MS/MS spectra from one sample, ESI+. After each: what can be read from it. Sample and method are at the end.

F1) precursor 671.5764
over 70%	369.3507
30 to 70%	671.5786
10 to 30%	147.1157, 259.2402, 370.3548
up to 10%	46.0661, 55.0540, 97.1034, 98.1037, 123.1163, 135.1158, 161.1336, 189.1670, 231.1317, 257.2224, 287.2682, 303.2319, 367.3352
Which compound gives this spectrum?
Tentatively the lipid CE 20:5 (C47H74O2, [M+H]+). Confidence 0.53. Eluted at 17.0 min.
Fragment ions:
- 671.5786 = C47H75O2+ (precursor)
- 369.3507 = C27H45+
- 367.3352 = C27H43+
- 303.2319 = C20H31O2+
- 259.2402 = C19H31+
- 147.1157 = C11H15+
- 135.1158 = C10H15+
- 123.1163 = C9H15+
- 55.0540 = C4H7+

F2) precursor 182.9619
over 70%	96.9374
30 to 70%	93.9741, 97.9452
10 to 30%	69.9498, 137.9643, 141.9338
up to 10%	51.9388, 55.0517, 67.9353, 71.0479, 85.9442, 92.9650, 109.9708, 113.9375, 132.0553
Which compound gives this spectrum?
Reads as inorganic or metal-containing ion. Confidence 0.80. Eluted at 16.4 min.

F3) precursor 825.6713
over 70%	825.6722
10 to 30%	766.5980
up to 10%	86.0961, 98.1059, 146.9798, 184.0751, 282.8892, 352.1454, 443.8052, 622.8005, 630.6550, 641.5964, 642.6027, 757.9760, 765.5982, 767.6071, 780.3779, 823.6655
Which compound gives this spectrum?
Losses from the precursor: C3H9N to 766.5980. Fragments with one fitting formula: 86.0961 C5H12N+. Eluted at 16.9 min.

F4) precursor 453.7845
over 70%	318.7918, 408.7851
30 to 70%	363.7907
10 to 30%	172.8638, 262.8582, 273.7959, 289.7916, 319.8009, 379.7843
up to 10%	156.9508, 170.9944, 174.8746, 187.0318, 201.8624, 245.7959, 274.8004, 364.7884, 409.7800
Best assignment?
Reads as inorganic or metal-containing ion. Confidence 0.80. Eluted at 16.5 min.

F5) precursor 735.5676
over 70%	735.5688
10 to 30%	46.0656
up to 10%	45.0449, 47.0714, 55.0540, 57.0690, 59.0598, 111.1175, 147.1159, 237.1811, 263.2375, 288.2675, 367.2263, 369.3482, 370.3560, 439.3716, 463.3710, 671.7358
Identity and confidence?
Fragments with one fitting formula: 147.1159 C11H15+, 59.0598 C2H7N2+, 57.0690 C4H9+, 55.0540 C4H7+, 46.0656 C2H8N+. Eluted at 16.7 min.

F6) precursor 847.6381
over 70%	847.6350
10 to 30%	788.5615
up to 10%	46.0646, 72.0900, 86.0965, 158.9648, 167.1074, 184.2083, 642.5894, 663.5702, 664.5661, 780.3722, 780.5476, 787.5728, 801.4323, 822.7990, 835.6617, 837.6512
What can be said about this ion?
Tentative composition C48H90NNaO7P+. What was isolated is the M+1 isotope of that ion. Eluted at 16.3 min.

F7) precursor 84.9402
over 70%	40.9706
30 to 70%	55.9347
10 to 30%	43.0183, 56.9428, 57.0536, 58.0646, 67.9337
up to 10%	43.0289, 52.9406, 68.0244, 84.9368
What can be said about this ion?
Reads as inorganic or metal-containing ion. Confidence 0.80. Eluted at 16.7 min.

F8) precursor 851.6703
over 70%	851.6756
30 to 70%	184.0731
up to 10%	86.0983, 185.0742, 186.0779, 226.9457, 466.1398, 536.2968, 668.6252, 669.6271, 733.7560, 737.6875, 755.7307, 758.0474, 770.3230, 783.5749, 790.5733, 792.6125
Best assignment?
Tentatively the lipid PC O-42:5 (C50H92NO7P, [M+H]+). What was isolated is the M+1 isotope of that ion. Confidence 0.69. Eluted at 16.6 min.

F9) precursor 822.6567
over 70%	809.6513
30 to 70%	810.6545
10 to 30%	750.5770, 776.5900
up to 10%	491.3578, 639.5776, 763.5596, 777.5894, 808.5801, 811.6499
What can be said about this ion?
Tentatively the lipid SM 41:2;O2 (C46H91N2O6P, [M+Na]+). What was isolated is the M+1 isotope of that ion. Confidence 0.66. Eluted at 16.3 min.

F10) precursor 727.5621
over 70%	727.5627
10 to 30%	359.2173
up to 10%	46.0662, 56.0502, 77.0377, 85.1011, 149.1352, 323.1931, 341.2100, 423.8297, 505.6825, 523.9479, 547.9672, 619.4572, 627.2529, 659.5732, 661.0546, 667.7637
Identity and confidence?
Fragments with one fitting formula: 85.1011 C6H13+, 77.0377 C6H5+, 56.0502 C3H6N+. Eluted at 16.5 min.

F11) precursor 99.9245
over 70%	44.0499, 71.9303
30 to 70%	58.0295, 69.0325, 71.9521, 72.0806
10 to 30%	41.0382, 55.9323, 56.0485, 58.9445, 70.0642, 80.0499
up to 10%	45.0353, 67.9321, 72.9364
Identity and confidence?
Losses from the precursor: CO to 71.9303. Eluted at 16.5 min.

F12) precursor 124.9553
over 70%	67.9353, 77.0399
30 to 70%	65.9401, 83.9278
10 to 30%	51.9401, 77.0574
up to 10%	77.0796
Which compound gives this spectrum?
Reads as inorganic or metal-containing ion. Confidence 0.65. Eluted at 16.7 min.

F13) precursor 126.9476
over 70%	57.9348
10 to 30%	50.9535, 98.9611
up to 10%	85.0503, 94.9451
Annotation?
Reads as inorganic or metal-containing ion. Confidence 0.80. Eluted at 16.8 min.

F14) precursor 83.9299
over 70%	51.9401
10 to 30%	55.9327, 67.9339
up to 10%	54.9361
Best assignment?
Reads as inorganic or metal-containing ion. Confidence 0.65. Eluted at 17.0 min.

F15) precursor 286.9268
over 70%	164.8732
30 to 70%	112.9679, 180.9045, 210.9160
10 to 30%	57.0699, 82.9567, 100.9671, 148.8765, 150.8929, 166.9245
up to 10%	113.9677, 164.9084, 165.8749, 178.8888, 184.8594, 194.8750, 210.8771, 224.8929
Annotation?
Reads as inorganic or metal-containing ion. Confidence 0.80. Eluted at 16.8 min.

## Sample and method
Organism or sample type: Homo sapiens
Instrument: 6545 Q-TOF LC/MS
Dose: 5 uL injection
Method: reversed-phase LC
Project: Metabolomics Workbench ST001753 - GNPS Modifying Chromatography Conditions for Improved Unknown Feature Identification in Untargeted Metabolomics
